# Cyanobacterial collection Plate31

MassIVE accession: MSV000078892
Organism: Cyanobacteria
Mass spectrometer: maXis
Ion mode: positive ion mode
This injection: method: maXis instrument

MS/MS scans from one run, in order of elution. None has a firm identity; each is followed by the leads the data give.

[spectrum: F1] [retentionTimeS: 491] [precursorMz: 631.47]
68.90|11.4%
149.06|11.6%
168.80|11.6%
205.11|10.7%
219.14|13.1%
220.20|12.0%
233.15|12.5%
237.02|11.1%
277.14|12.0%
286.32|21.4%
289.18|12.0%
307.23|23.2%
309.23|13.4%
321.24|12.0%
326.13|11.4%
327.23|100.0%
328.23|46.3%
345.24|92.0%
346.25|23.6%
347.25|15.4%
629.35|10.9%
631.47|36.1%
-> Ion formula probably C40H64NaO4+. This scan alone may not settle the call.

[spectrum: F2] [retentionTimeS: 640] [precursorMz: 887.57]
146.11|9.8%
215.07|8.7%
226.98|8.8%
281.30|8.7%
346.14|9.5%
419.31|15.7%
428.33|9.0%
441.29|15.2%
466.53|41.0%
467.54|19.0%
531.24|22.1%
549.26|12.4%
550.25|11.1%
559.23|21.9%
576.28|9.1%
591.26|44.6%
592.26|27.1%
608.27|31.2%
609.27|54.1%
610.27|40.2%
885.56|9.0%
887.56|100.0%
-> Ion formula probably C55H75N4O6+.
Chance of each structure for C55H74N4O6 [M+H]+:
- Bacteriochlorophyll B, CC=C1c2cc3[nH]c4c(c3C)C(=O)C(C(=O)OC)c4c3nc(cc4[nH]c(cc(n2)C1C)c(C(C)=O)c4C)C(C)C3CCC(=O)OCC=C(C)CCCC(C)CCCC(C)CCCC(C)C (18%)
- C=Cc1c2[nH]c(c1C)C=C1NC(=C3c4[nH]c(c(C)c4C(=O)C3C(=O)OC)C=c3[nH]c(c(C=O)c3CC)=C2)C(CCC(=O)OCC=C(C)CCCC(C)CCCC(C)CCCC(C)C)C1C (8%)
- not listed (74%)

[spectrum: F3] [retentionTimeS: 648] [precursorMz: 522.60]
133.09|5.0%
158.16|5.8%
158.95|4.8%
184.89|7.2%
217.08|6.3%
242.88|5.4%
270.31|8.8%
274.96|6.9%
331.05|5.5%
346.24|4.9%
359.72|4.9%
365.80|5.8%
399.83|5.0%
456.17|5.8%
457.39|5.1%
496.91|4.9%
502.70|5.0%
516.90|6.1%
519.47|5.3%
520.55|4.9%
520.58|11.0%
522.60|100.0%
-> Ion formula probably C36H76N+.

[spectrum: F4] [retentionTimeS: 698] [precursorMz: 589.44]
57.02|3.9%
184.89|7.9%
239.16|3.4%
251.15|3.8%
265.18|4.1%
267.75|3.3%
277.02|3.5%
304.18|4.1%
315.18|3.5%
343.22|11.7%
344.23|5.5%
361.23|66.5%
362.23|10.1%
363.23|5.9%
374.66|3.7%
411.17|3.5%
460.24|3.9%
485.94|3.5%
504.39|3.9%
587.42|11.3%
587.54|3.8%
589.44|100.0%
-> Ion formula probably C34H62NaO6+.

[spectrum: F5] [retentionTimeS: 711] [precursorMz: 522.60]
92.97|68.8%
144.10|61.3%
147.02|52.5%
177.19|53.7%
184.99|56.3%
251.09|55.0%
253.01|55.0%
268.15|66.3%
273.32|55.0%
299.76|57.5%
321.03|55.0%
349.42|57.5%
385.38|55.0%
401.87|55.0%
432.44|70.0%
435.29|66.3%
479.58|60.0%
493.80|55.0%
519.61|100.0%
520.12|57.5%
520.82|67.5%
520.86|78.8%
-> Ion formula probably C36H76N+.
